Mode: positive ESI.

Spectrum(id=1, charge="1+", parent_mz=279.1564, x=[80.9481,84.0810,108.0444,124.0870,128.0706,130.0863,149.0234,150.0271,156.0119,200.9182,204.0435,213.9234,226.0724,279.1568], rel=[14.47,28.27,21.29,23.05,14.59,15.48,100.00,14.12,28.27,8.67,64.01,15.50,6.88,6.81], ann=["","C5H10N+","C6H6NO+","","C6H10NO2+","C6H12NO2+","C8H5O3+","","","","","","","precursor"])
Interpretation: [M+H]+ of C11H22N2O6; best candidate, uncertain: NC(CCCCNCC(=O)C(O)C(O)CO)C(=O)O. A better scan would help confirm this. Confidence 0.59. It comes off at 0.3 min.
Chance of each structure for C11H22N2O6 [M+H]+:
- NC(CCCCNCC(=O)C(O)C(O)CO)C(=O)O: 0.59
- none of these: 0.41

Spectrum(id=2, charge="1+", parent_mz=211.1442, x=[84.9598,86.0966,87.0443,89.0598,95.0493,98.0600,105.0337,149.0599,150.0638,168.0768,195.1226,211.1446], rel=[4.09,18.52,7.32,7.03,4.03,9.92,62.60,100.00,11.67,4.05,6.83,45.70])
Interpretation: Ion formula C11H19N2O2+; adduct and structure open. It comes off at 0.3 min.

Spectrum(id=3, charge="1+", parent_mz=328.2327, x=[89.0599,98.9844,103.0388,133.0862,177.1129,264.8716,283.1747,284.1787,311.1705], rel=[100.00,30.93,4.66,48.24,5.87,5.18,42.19,7.56,4.03], ann=["C4H9O2+","","C4H7O3+","C6H13O3+","C8H17O4+","","C12H27O7+ (C2H7N lost)","",""])
Interpretation: Likely formula C14H30O7 ([M+NH4]+, ion C14H34NO7+). Class: Organooxygen compounds. Confidence 0.87. It comes off at 0.9 min.
Chance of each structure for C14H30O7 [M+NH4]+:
- CCOCCOCCOCCOCCOCCOCCO: 0.36
- none of these: 0.64

Spectrum(id=4, charge="1+", parent_mz=372.2611, x=[87.0444,89.0598,90.9769,91.0576,103.0390,133.0861,177.1125,279.1434,285.0085,327.1992], rel=[6.33,100.00,9.51,11.49,32.47,88.72,29.64,7.49,6.20,63.04], ann=["C4H7O2+","C4H9O2+","","","C4H7O3+","C6H13O3+","C8H17O4+","","","C14H31O8+ (C2H7N lost)"])
Interpretation: Likely formula C16H34O8 ([M+NH4]+, ion C16H38NO8+). Class: Organooxygen compounds. Confidence 0.85. It comes off at 1.0 min.
Chance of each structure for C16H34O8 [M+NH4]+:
- CCOCCOCCOCCOCCOCCOCCOCCO: 0.30
- CCC(O)COCCOCCOCCOCCOCCOCCO: 0.05
- none of these: 0.65

Spectrum(id=5, charge="1+", parent_mz=245.1852, x=[86.0966,87.0998,228.1230,245.1868], rel=[100.00,7.79,6.52,5.95], ann=["C5H12N+","","","precursor"])
Interpretation: Tentatively H-Leu-Ile-OH, CCC(C)C(NC(=O)C(N)CC(C)C)C(=O)O or a related isomer (C12H24N2O3, [M+H]+). Class: Carboxylic acids and derivatives. Confidence 0.51. It comes off at 1.0 min.
Chance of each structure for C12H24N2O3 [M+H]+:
- Isoleucylisoleucine, CCC(C)C(N)C(=O)NC(C(=O)O)C(C)CC: 0.06
- Leucylleucine, CC(C)CC(N)C(=O)NC(CC(C)C)C(=O)O: 0.05
- H-Leu-Ile-OH, CCC(C)C(NC(=O)C(N)CC(C)C)C(=O)O: 0.05
- H-Ile-Leu-OH, CCC(C)C(N)C(=O)NC(CC(C)C)C(=O)O: 0.04
- none of these: 0.80

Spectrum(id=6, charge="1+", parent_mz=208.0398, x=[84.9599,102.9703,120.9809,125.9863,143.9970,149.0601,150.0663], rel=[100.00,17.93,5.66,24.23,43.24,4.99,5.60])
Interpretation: Likely calcium adduct ion: CaC7H10N3O2+. Confidence 0.80. It comes off at 1.3 min.

Spectrum(id=7, charge="1+", parent_mz=309.2269, x=[99.0807,117.0911,175.1328], rel=[6.02,100.00,15.82], ann=["C6H11O+","C6H13O2+","C9H19O3+"])
Interpretation: Tentatively PPG (5), CC(O)COC(C)COC(C)COC(C)COC(C)CO or a related isomer (C15H32O6, [M+H]+). Class: Organooxygen compounds. Confidence 0.50. It comes off at 1.4 min.
Chance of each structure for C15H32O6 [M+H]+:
- PPG (5), CC(O)COC(C)COC(C)COC(C)COC(C)CO: 0.20
- OCCCOCCCOCCCOCCCOCCCO: 0.10
- CC(O)COCC(C)OC(C)COCC(C)OC(C)CO: 0.08
- CC(O)COC(C)COCC(C)OCC(C)OCC(C)O: 0.05
- CC(O)COCC(C)OCC(C)OCC(C)OCC(C)O (in silico): 0.03
- none of these: 0.54

Spectrum(id=8, charge="1+", parent_mz=354.2856, x=[80.9478,89.0598,96.0981,105.0700,114.8405,117.0910,133.0860,175.1328,193.1442,230.1401,308.8994,309.2273,310.2304], rel=[6.26,23.56,4.85,4.83,4.50,100.00,11.22,23.18,6.82,10.58,21.74,54.05,6.59], ann=["","C4H9O2+","","C8H9+","","C6H13O2+","C6H13O3+","C9H19O3+","C9H21O4+","","","C15H33O6+ (C2H7N lost)",""])
Interpretation: Likely formula C17H36O6 ([M+NH4]+, ion C17H40NO6+). Confidence 0.90. It comes off at 1.4 min.
Chance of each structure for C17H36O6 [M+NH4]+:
- CCOCC(C)OCC(C)OCC(C)OCC(C)OCC(C)O: 0.13
- CCOC(C)COC(C)COC(C)COC(C)COC(C)CO: 0.05
- none of these: 0.82

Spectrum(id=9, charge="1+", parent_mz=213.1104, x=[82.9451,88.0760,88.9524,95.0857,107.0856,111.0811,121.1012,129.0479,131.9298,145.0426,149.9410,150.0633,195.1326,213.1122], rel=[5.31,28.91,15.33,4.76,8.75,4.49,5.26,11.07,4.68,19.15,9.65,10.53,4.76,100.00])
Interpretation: Fragments with one fitting formula: 121.1012 C9H13+, 107.0856 C8H11+, 95.0857 C7H11+, 88.0760 C4H10NO+. It comes off at 1.4 min.

Spectrum(id=10, charge="1+", parent_mz=272.2579, x=[81.0701,84.9599,97.0649,109.1009,192.9106,230.1400,254.2477,255.2509,272.2589], rel=[4.14,4.58,4.93,5.19,10.24,4.45,100.00,21.30,11.10], ann=["C6H9+","","C6H9O+","C8H13+","","","C16H32NO+ (H2O lost)","","precursor"])
Interpretation: Likely formula C16H33NO2 ([M+H]+, ion C16H34NO2+). Confidence 0.88. It comes off at 1.4 min.

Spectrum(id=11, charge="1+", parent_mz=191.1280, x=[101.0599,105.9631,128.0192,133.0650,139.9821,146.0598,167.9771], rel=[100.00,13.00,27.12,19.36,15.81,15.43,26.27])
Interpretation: Likely formula C9H18O4 ([M+H]+, ion C9H19O4+). Some main peaks are unassigned, so the spectrum may be mixed. It comes off at 1.4 min.

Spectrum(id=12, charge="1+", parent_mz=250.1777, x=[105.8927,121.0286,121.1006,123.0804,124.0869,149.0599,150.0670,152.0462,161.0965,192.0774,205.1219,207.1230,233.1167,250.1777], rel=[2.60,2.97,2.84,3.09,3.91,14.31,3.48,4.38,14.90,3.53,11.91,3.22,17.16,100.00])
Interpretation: Ion formula C13H25NNaO2+; adduct and structure open. This ion alone may not settle the call. It comes off at 1.7 min.

Spectrum(id=13, charge="1+", parent_mz=483.3534, x=[80.9484,90.9767,98.9841,115.0755,117.0911,155.0106,175.1335,369.3810,370.0772,447.3474,483.3477], rel=[6.72,4.38,4.79,9.30,100.00,5.48,23.79,4.83,5.00,11.17,8.30], ann=["","","","C6H11O2+","C6H13O2+","","C9H19O3+","","","","precursor"])
Interpretation: [M+H]+ of C24H50O9; best candidate, uncertain: PPG (8), CC(O)COC(C)COC(C)COC(C)COC(C)COC(C)COC(C)COC(C)CO. Class: Organooxygen compounds. Confidence 0.60. It comes off at 1.7 min.
Chance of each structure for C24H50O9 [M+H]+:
- PPG (8), CC(O)COC(C)COC(C)COC(C)COC(C)COC(C)COC(C)COC(C)CO: 0.60
- CC(O)COC(C)COC(C)COC(C)COCC(C)OCC(C)OCC(C)OCC(C)O: 0.06
- OCCCOCCCOCCCOCCCOCCCOCCCOCCCOCCCO: 0.06
- none of these: 0.28

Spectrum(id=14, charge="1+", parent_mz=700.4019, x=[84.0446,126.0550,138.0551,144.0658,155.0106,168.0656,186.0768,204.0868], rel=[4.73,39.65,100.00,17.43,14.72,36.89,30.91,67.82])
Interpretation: Fragments with one fitting formula: 144.0658 C6H10NO3+. Formula candidates: C37H59NNaO10+ 0.09. It comes off at 1.8 min.

Spectrum(id=15, charge="1+", parent_mz=541.3954, x=[91.9259,101.0598,115.0753,117.0912,175.1328,233.1745,259.9374,341.8708,447.3457], rel=[6.25,6.77,5.43,100.00,29.88,6.39,4.10,4.28,16.87], ann=["","C5H9O2+","C6H11O2+","C6H13O2+","C9H19O3+","C12H25O4+","","",""])
Interpretation: [M+H]+ of C27H56O10; best candidate, uncertain: PPG (9), CC(O)COC(C)COC(C)COC(C)COC(C)COC(C)COC(C)COC(C)COC(C)CO. Class: Organooxygen compounds. Confidence 0.65. It comes off at 1.8 min.
Chance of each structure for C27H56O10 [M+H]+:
- PPG (9), CC(O)COC(C)COC(C)COC(C)COC(C)COC(C)COC(C)COC(C)COC(C)CO: 0.65
- none of these: 0.35

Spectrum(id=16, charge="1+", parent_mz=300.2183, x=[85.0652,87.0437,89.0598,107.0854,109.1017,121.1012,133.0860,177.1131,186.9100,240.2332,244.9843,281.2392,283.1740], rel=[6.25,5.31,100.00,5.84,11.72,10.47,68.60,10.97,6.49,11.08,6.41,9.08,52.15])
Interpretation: Fragments with one fitting formula: 121.1012 C9H13+, 109.1017 C8H13+, 107.0854 C8H11+, 89.0598 C4H9O2+, 87.0437 C4H7O2+. It comes off at 1.8 min.

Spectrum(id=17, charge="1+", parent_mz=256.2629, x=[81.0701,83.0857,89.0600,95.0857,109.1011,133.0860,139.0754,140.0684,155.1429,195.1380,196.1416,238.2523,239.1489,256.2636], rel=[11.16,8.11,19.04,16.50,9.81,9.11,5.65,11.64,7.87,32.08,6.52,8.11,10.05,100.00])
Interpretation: Likely formula C16H33NO ([M+H]+, ion C16H34NO+). It comes off at 1.9 min.

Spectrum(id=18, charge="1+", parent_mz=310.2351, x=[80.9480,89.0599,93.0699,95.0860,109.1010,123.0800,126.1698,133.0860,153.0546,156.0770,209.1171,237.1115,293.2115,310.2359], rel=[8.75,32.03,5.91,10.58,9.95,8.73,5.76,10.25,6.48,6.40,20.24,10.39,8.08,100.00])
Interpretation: Fragments with one fitting formula: 109.1010 C8H13+, 95.0860 C7H11+, 93.0699 C7H9+, 89.0599 C4H9O2+. It comes off at 1.9 min.

Spectrum(id=19, charge="1+", parent_mz=311.1859, x=[89.0599,90.9763,133.0864,209.1176,210.1211,237.1124,238.1169,255.1229,293.1739], rel=[16.80,4.24,5.55,100.00,10.44,72.36,12.78,11.07,8.98], ann=["","","","C12H17O3+","","C13H17O4+ (C4H10O lost)","","C13H19O5+ (C4H8 lost)","C17H25O4+ (H2O lost)"])
Interpretation: Likely formula C17H26O5 ([M+H]+, ion C17H27O5+). Confidence 0.80. It comes off at 1.9 min.

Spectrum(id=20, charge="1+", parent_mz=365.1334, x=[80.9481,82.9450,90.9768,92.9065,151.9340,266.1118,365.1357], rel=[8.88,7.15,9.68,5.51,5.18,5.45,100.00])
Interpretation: Ion formula probably C20H22NaO5+. A better scan would help confirm this. It comes off at 1.9 min.

Spectrum(id=21, charge="1+", parent_mz=551.3356, x=[95.0857,131.0704,132.0741,155.0104,211.0371,267.0632], rel=[5.53,100.00,4.51,15.83,5.00,25.49], ann=["C7H11+","C6H11O3+","","C3H8O5P+","C6H12O6P+",""])
Interpretation: Ion formula probably C27H52O9P+. It comes off at 2.0 min.

Spectrum(id=22, charge="1+", parent_mz=437.1942, x=[80.9476,90.9768,112.9998,149.0237,169.0261,437.1935], rel=[3.09,3.09,5.85,11.97,5.77,100.00], ann=["","","","C8H5O3+","C9H6NaO2+","precursor"])
Interpretation: Ion formula probably C24H30NaO6+. Confidence 0.52. It comes off at 2.0 min.

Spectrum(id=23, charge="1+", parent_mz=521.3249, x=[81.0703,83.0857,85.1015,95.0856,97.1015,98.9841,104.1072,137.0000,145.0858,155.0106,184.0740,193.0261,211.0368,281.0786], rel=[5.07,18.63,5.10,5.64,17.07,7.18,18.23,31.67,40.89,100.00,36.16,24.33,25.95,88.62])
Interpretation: Fragments with one fitting formula: 104.1072 C5H14NO+, 97.1015 C7H13+, 95.0856 C7H11+, 85.1015 C6H13+, 83.0857 C6H11+, 81.0703 C6H9+. It comes off at 2.0 min.

Spectrum(id=24, charge="1+", parent_mz=561.3162, x=[116.9528,120.9662,145.0862,176.9925,247.0344,265.0444,321.0711,399.2281,417.2384,418.2416,430.4341,523.5085,543.3051,561.3153], rel=[4.94,7.16,84.23,84.38,41.21,9.16,40.67,29.30,80.96,12.10,5.57,5.83,8.43,100.00], ann=["","","C7H13O3+","C3H7NaO5P+","C7H13NaO6P+","C7H15NaO7P+","C10H19NaO8P+","C19H37NaO5P+","","","","","C26H49NaO8P+ (H2O lost)","precursor"])
Interpretation: Ion formula probably C26H51NaO9P+. It comes off at 2.0 min.

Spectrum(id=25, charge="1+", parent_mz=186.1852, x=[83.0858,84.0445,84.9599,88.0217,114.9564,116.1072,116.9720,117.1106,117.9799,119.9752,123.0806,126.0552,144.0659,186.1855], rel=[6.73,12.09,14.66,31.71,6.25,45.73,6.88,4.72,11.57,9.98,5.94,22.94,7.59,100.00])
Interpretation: Likely formula C11H23NO ([M+H]+, ion C11H24NO+). It comes off at 2.1 min.

Spectrum(id=26, charge="1+", parent_mz=299.3054, x=[89.0598,133.0861,282.2790,283.1744,283.2825,299.3062], rel=[14.50,7.38,100.00,8.54,21.17,6.69], ann=["","","C18H36NO+ (NH3 lost)","","","precursor"])
Interpretation: Likely formula C18H38N2O ([M+H]+, ion C18H39N2O+). Confidence 0.84. It comes off at 2.1 min.
Chance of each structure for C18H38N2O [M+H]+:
- N-(2-aminoethyl)hexadecanamide, CCCCCCCCCCCCCCCC(=O)NCCN: 0.15
- CCCCCCCCCCCCCCC(=O)NCCCN (in silico): 0.08
- none of these: 0.77

Spectrum(id=27, charge="1+", parent_mz=730.5331, x=[87.0442,97.0649,99.0805,101.0965,115.0755,117.0913,175.1325,233.1750,447.3446,607.5629], rel=[4.12,21.91,6.57,4.54,100.00,58.20,24.84,5.92,5.37,4.47], ann=["C4H7O2+","C6H9O+","C6H11O+","C6H13O+","C6H11O2+","C6H13O2+","C9H19O3+","C12H25O4+","",""])
Interpretation: Likely formula C36H72O13 ([M+NH4]+, ion C36H76NO13+). Confidence 0.78. It comes off at 2.2 min.
Chance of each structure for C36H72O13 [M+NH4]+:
- CC(O)COC(C)COC(C)COC(C)COC(C)COC(C)COC(C)COC(C)COC(C)COC(C)COC(C)COCC1CO1 (in silico): 0.11
- none of these: 0.89

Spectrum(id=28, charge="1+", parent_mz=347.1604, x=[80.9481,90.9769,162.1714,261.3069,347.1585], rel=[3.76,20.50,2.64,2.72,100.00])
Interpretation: Ion formula probably C18H23N2O5+. This ion alone may not settle the call. It comes off at 2.2 min.

Spectrum(id=29, charge="1+", parent_mz=528.4106, x=[83.0859,85.1014,87.0442,89.0599,117.0911,133.0861,177.1127,371.2288,511.3816], rel=[5.93,33.59,4.50,100.00,4.73,62.06,20.79,10.42,14.59], ann=["C6H11+","C6H13+","C4H7O2+","C4H9O2+","C6H13O2+","C6H13O3+","C8H17O4+","C16H35O9+","C26H55O9+ (NH3 lost)"])
Interpretation: Tentatively CCCCCCCCCCOCCOCCOCCOCCOCCOCCOCCOCCO or a related isomer (C26H54O9, [M+NH4]+). Class: Organooxygen compounds. Confidence 0.52. It comes off at 2.2 min.
Chance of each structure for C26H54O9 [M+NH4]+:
- CCCCCCCCCCOCCOCCOCCOCCOCCOCCOCCOCCO: 0.40
- none of these: 0.60

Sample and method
MS platform: Q Exactive
Study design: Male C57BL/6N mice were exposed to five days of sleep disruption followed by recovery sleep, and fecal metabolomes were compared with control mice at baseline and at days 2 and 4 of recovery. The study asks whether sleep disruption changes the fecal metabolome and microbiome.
Method: C18 UHPLC, Q Exactive, positive mode
Run type: blank
Study: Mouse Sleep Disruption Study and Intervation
